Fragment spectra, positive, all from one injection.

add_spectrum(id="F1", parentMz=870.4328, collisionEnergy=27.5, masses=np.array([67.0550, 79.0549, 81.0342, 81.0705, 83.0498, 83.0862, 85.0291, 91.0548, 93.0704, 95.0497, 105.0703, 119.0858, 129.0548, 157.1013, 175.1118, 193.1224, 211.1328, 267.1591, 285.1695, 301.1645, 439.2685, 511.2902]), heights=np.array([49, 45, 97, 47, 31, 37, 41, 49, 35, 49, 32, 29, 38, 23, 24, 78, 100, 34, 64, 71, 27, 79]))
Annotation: Best ion formula, uncertain: C39H68NO20+.
Fragment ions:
- 511.2902 = C27H43O9+
- 439.2685 = C24H39O7+
- 301.1645 = C15H25O6+
- 285.1695 = C15H25O5+
- 267.1591 = C15H23O4+
- 211.1328 = C12H19O3+
- 193.1224 = C12H17O2+
- 175.1118 = C12H15O+
- 157.1013 = C12H13+
- 129.0548 = C6H9O3+
- 119.0858 = C9H11+
- 105.0703 = C8H9+
- 95.0497 = C6H7O+
- 93.0704 = C7H9+
- 91.0548 = C7H7+
- 85.0291 = C4H5O2+
- 83.0862 = C6H11+
- 83.0498 = C5H7O+
- 81.0705 = C6H9+
- 81.0342 = C5H5O+
- 79.0549 = C6H7+
- 67.0550 = C5H7+

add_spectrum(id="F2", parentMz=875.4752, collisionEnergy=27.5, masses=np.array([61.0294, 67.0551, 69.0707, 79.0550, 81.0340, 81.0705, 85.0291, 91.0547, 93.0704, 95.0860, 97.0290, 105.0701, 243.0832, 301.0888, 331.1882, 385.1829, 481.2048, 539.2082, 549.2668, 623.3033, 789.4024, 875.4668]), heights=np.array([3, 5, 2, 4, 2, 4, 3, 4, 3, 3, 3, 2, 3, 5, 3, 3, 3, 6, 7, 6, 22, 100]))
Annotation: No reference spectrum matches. No confident formula. Small ions: 105.0701 C8H9+, 97.0290 C5H5O2+, 95.0860 C7H11+, 93.0704 C7H9+, 91.0547 C7H7+, 81.0705 C6H9+, 81.0340 C5H5O+. Often a marker: 91.0547 (benzyl or tropylium); isomers are possible.

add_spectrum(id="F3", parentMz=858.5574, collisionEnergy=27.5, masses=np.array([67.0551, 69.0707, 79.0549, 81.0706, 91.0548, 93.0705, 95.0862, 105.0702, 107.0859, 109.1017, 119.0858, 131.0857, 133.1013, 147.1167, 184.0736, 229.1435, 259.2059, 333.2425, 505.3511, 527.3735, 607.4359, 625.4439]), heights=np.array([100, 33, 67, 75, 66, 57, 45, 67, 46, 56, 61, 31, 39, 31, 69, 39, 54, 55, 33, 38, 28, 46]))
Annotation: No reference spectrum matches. No confident formula. Small ions: 147.1167 C11H15+, 133.1013 C10H13+, 131.0857 C10H11+, 119.0858 C9H11+, 109.1017 C8H13+, 107.0859 C8H11+, 105.0702 C8H9+, 93.0705 C7H9+, 91.0548 C7H7+. Often a marker: 91.0548 (benzyl or tropylium); isomers are possible.

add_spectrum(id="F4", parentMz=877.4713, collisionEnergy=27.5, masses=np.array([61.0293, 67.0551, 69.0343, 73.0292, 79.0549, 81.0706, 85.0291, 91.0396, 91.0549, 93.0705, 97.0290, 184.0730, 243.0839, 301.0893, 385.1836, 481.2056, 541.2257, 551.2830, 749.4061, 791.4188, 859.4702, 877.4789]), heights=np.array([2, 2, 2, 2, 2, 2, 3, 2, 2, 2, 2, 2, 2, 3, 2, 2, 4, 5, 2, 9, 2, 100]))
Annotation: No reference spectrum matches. No confident formula. Small ions: 97.0290 C5H5O2+, 91.0396 C3H7O3+.

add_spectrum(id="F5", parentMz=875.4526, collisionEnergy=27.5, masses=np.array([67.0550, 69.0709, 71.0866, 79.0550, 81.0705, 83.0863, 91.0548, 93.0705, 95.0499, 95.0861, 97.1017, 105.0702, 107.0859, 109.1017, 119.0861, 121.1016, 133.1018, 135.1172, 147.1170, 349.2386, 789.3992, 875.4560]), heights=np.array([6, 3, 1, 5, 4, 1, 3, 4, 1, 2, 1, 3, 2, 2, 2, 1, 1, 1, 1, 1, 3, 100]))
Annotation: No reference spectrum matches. No confident formula. Small ions: 147.1170 C11H15+, 135.1172 C10H15+, 133.1018 C10H13+, 121.1016 C9H13+, 119.0861 C9H11+, 109.1017 C8H13+, 107.0859 C8H11+, 105.0702 C8H9+, 97.1017 C7H13+, 95.0861 C7H11+, 91.0548 C7H7+. Often a marker: 91.0548 (benzyl or tropylium); isomers are possible.

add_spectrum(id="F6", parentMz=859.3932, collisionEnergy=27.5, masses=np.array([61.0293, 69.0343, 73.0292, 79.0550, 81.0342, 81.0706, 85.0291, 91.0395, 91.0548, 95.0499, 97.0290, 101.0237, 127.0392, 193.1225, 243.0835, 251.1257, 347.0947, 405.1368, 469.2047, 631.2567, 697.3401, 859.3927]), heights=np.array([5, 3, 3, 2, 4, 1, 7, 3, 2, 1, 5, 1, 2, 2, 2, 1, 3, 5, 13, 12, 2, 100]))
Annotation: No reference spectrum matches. No confident formula. Precursor loses C6H10O5 to 697.3401. Small ions: 127.0392 C6H7O3+, 101.0237 C4H5O3+, 97.0290 C5H5O2+, 91.0548 C7H7+, 91.0395 C3H7O3+. Often a marker: 91.0548 (benzyl or tropylium); isomers are possible.

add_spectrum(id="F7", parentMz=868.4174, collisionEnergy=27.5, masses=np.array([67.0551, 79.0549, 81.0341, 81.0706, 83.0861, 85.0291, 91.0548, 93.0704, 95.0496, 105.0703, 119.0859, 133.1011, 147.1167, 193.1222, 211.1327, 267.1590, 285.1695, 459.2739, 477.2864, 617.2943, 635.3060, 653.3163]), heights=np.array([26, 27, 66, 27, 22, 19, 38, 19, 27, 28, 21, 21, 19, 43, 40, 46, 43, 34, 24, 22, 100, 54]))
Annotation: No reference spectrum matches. No confident formula. Small ions: 147.1167 C11H15+, 133.1011 C10H13+, 119.0859 C9H11+, 105.0703 C8H9+, 95.0496 C6H7O+, 93.0704 C7H9+, 91.0548 C7H7+, 83.0861 C6H11+. Often a marker: 91.0548 (benzyl or tropylium); isomers are possible.

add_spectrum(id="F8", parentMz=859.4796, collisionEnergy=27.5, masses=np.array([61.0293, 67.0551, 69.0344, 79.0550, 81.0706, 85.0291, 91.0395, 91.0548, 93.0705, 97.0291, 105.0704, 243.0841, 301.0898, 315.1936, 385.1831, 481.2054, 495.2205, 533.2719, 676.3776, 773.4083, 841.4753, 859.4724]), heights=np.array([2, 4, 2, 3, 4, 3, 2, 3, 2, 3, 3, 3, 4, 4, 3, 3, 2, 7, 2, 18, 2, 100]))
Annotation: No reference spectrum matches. No confident formula. Small ions: 105.0704 C8H9+, 93.0705 C7H9+, 91.0548 C7H7+, 91.0395 C3H7O3+. Often a marker: 91.0548 (benzyl or tropylium); isomers are possible.

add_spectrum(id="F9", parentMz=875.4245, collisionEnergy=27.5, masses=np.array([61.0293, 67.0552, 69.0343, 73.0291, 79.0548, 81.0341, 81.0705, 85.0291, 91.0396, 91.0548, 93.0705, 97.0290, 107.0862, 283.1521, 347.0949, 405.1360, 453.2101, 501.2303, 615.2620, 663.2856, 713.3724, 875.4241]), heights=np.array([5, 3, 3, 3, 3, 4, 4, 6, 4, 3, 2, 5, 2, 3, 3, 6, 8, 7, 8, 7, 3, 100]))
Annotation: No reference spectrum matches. No confident formula. Precursor loses C6H10O5 to 713.3724. Small ions: 97.0290 C5H5O2+, 93.0705 C7H9+, 91.0548 C7H7+, 91.0396 C3H7O3+, 81.0705 C6H9+, 81.0341 C5H5O+, 79.0548 C6H7+. Often a marker: 91.0548 (benzyl or tropylium); isomers are possible.

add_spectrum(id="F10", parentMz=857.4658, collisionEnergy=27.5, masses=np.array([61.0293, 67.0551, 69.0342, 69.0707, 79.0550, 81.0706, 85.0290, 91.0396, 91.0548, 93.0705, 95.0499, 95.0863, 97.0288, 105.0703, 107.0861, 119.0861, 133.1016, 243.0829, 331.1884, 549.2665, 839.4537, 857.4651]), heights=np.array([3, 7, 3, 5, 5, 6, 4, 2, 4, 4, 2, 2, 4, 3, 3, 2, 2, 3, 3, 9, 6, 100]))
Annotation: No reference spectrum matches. No confident formula. Precursor loses H2O to 839.4537. Small ions: 133.1016 C10H13+, 119.0861 C9H11+, 107.0861 C8H11+, 105.0703 C8H9+, 97.0288 C5H5O2+, 91.0548 C7H7+, 91.0396 C3H7O3+, 85.0290 C4H5O2+. Often a marker: 91.0548 (benzyl or tropylium); isomers are possible.

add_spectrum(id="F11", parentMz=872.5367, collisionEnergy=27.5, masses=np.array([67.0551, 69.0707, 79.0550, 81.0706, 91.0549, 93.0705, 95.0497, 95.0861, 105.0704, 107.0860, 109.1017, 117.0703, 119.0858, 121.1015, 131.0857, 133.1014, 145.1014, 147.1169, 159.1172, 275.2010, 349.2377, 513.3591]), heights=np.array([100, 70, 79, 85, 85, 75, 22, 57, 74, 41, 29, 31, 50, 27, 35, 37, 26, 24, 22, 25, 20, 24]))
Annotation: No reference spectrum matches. No confident formula. Small ions: 159.1172 C12H15+, 147.1169 C11H15+, 145.1014 C11H13+, 133.1014 C10H13+, 131.0857 C10H11+, 121.1015 C9H13+, 119.0858 C9H11+, 117.0703 C9H9+, 109.1017 C8H13+, 107.0860 C8H11+, 105.0704 C8H9+, 95.0861 C7H11+, 95.0497 C6H7O+, 93.0705 C7H9+.

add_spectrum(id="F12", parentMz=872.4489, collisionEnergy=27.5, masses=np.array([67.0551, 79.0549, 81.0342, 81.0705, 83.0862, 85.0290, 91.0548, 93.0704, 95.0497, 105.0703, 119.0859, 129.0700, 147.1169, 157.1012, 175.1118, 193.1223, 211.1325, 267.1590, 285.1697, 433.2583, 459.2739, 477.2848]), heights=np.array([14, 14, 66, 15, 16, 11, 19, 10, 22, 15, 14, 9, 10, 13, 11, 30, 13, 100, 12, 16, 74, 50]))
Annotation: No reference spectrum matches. No confident formula. Small ions: 157.1012 C12H13+, 147.1169 C11H15+, 129.0700 C10H9+, 119.0859 C9H11+, 105.0703 C8H9+, 95.0497 C6H7O+, 93.0704 C7H9+, 91.0548 C7H7+, 85.0290 C4H5O2+, 83.0862 C6H11+. Often a marker: 91.0548 (benzyl or tropylium); isomers are possible.

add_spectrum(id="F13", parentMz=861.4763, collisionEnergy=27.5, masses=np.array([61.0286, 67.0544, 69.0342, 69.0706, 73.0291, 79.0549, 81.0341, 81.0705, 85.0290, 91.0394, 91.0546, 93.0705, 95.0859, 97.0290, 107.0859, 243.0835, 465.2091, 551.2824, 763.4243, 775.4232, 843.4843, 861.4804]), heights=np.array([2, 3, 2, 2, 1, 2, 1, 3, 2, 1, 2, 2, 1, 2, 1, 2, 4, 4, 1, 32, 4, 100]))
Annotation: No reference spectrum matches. No confident formula. Small ions: 97.0290 C5H5O2+, 93.0705 C7H9+, 91.0546 C7H7+, 85.0290 C4H5O2+, 81.0705 C6H9+, 67.0544 C5H7+, 61.0286 C2H5O2+.

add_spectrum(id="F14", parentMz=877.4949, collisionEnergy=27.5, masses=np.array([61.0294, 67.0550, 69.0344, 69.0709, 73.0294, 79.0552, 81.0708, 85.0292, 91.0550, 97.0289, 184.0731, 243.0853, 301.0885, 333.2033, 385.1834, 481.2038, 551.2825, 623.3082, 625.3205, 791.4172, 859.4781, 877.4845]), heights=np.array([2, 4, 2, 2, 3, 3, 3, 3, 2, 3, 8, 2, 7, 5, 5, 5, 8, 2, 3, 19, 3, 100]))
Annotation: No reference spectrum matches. No confident formula. Small ions: 97.0289 C5H5O2+.

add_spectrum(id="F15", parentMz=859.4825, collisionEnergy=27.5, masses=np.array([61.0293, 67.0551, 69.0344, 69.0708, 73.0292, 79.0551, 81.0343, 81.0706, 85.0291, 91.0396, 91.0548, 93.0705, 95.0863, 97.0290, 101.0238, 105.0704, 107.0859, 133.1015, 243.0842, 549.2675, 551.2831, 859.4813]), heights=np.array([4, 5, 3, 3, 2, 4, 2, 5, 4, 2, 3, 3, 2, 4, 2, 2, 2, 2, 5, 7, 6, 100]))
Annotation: Best ion formula, uncertain: C45H72NaO14+.
Fragment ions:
- 859.4813 = C45H72NaO14+ precursor
- 551.2831 = C27H44NaO10+
- 243.0842 = C9H16NaO6+
- 133.1015 = C10H13+
- 107.0859 = C8H11+
- 105.0704 = C8H9+
- 101.0238 = C4H5O3+
- 97.0290 = C5H5O2+
- 95.0863 = C7H11+
- 93.0705 = C7H9+
- 91.0548 = C7H7+
- 91.0396 = C3H7O3+
- 85.0291 = C4H5O2+
- 81.0706 = C6H9+
- 81.0343 = C5H5O+
- 79.0551 = C6H7+
- 73.0292 = C3H5O2+
- 69.0708 = C5H9+
- 69.0344 = C4H5O+
- 67.0551 = C5H7+
- 61.0293 = C2H5O2+

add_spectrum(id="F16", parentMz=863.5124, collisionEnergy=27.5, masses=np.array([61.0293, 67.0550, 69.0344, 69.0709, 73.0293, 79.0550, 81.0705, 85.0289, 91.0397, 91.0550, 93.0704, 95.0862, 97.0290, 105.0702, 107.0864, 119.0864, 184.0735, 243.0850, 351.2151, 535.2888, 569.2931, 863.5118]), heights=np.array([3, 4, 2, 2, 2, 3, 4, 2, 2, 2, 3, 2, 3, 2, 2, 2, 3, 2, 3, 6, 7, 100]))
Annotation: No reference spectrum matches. No confident formula. Small ions: 105.0702 C8H9+, 97.0290 C5H5O2+, 93.0704 C7H9+, 85.0289 C4H5O2+.

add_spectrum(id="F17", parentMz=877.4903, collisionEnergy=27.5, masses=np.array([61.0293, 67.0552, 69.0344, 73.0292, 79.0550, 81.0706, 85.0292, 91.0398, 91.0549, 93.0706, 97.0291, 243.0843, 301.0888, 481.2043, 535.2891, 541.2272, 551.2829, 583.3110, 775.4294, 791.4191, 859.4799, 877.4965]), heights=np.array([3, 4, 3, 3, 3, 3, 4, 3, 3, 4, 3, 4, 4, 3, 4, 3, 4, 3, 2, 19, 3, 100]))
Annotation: Best ion formula, uncertain: C45H74NaO15+.
Fragment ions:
- 877.4965 = C45H74NaO15+ precursor
- 859.4799 = C45H72NaO14+ (loss of H2O)
- 775.4294 = C42H63O13+ (loss of C3H11NaO2)
- 551.2829 = C27H44NaO10+
- 481.2043 = C22H34NaO10+
- 301.0888 = C11H18NaO8+
- 243.0843 = C9H16NaO6+
- 97.0291 = C5H5O2+
- 93.0706 = C7H9+
- 91.0549 = C7H7+
- 91.0398 = C3H7O3+
- 85.0292 = C4H5O2+
- 81.0706 = C6H9+
- 79.0550 = C6H7+
- 73.0292 = C3H5O2+
- 69.0344 = C4H5O+
- 67.0552 = C5H7+
- 61.0293 = C2H5O2+

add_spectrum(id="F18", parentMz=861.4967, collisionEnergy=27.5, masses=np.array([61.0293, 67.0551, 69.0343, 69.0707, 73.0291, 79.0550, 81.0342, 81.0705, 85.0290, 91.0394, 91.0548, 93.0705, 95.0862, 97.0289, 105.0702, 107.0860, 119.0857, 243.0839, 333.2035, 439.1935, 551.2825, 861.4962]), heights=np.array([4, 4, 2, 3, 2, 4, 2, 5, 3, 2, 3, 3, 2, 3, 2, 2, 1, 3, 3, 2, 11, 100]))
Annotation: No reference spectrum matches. No confident formula. Small ions: 119.0857 C9H11+, 107.0860 C8H11+, 105.0702 C8H9+, 97.0289 C5H5O2+, 93.0705 C7H9+, 91.0548 C7H7+, 91.0394 C3H7O3+, 85.0290 C4H5O2+. Often a marker: 91.0548 (benzyl or tropylium); isomers are possible.

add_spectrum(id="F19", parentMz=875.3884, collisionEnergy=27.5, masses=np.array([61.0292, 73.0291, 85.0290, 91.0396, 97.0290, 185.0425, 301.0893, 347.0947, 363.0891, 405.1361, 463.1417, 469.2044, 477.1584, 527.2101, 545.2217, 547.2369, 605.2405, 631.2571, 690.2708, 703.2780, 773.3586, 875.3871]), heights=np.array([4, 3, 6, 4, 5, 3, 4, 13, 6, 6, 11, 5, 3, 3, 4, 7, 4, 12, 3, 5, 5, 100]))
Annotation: Ion C39H64NaO20+, likely [M+Na]+ of C39H64O20; structure open.
Fragment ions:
- 875.3871 = C39H64NaO20+ precursor
- 703.2780 = C30H48NaO17+ (loss of C9H16O3)
- 631.2571 = C27H44NaO15+
- 605.2405 = C25H42NaO15+
- 527.2101 = C23H36NaO12+
- 477.1584 = C18H30NaO13+
- 469.2044 = C21H34NaO10+
- 463.1417 = C17H28NaO13+
- 405.1361 = C15H26NaO11+
- 363.0891 = C12H20NaO11+
- 347.0947 = C12H20NaO10+
- 301.0893 = C11H18NaO8+
- 185.0425 = C6H10NaO5+
- 97.0290 = C5H5O2+
- 91.0396 = C3H7O3+
- 85.0290 = C4H5O2+
- 73.0291 = C3H5O2+
- 61.0292 = C2H5O2+

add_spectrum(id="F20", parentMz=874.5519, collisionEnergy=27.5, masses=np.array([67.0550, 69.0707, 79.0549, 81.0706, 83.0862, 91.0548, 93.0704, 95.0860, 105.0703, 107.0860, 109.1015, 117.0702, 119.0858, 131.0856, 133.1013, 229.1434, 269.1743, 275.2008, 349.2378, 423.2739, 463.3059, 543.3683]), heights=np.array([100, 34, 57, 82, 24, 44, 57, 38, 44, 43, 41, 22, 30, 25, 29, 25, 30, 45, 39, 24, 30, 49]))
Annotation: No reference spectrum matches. No confident formula. Small ions: 133.1013 C10H13+, 131.0856 C10H11+, 119.0858 C9H11+, 117.0702 C9H9+, 109.1015 C8H13+, 107.0860 C8H11+, 105.0703 C8H9+, 95.0860 C7H11+, 93.0704 C7H9+, 91.0548 C7H7+. Often a marker: 91.0548 (benzyl or tropylium); isomers are possible.

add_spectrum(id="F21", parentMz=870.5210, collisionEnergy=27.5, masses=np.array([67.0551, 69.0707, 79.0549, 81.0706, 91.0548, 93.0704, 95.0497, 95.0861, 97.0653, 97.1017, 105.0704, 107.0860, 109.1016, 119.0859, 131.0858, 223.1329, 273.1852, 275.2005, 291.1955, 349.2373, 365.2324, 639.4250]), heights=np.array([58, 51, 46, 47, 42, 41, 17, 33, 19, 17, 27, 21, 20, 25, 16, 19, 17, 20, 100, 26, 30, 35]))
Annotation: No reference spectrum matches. No confident formula. Small ions: 131.0858 C10H11+, 119.0859 C9H11+, 109.1016 C8H13+, 107.0860 C8H11+, 105.0704 C8H9+, 97.1017 C7H13+, 97.0653 C6H9O+, 95.0861 C7H11+, 95.0497 C6H7O+, 93.0704 C7H9+, 91.0548 C7H7+. Often a marker: 91.0548 (benzyl or tropylium); isomers are possible.

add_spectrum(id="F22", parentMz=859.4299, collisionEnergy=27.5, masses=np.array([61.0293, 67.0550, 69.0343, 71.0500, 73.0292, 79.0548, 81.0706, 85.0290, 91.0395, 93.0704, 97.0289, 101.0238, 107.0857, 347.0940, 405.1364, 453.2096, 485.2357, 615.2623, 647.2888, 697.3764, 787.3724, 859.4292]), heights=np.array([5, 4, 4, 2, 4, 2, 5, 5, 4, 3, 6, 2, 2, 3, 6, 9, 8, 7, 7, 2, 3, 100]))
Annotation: Ion C40H68NaO18+, likely [M+Na]+ of C40H68O18; structure open.
Fragment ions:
- 859.4292 = C40H68NaO18+ precursor
- 697.3764 = C34H58NaO13+ (loss of C6H10O5)
- 615.2623 = C27H44NaO14+
- 485.2357 = C22H38NaO10+
- 453.2096 = C21H34NaO9+
- 405.1364 = C15H26NaO11+
- 347.0940 = C12H20NaO10+
- 107.0857 = C8H11+
- 101.0238 = C4H5O3+
- 97.0289 = C5H5O2+
- 93.0704 = C7H9+
- 91.0395 = C3H7O3+
- 85.0290 = C4H5O2+
- 81.0706 = C6H9+
- 79.0548 = C6H7+
- 73.0292 = C3H5O2+
- 71.0500 = C4H7O+
- 69.0343 = C4H5O+
- 67.0550 = C5H7+
- 61.0293 = C2H5O2+

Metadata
Organism listed for the study: Bergenia purpurascens
Acquired on: Q Exactive
Study: Reference metabolome of Bergenia purpurascens, several tissues, redundant spectra removed
